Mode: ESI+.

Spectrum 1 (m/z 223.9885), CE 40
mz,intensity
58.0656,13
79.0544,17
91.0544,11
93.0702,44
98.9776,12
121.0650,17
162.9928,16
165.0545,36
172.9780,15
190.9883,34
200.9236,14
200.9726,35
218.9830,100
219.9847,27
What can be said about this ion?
Formula: undetermined. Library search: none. The spectrum may be mixed. Retention 295 s.

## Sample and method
Sample origin: Homo sapiens
Mass spectrometer: Thermo Q Exactive HF-X Orbitrap
Run details: genotype: non-targeting control shRNA; method: positive ion mode; material: gastric cancer cells; strain: SNU-668 Erastin-resistant; chromatography: Reversed phase; ACQUITY UPLC HSS T3 (100 x 2.1 mm, 1.8 µm); treatment: Control
Data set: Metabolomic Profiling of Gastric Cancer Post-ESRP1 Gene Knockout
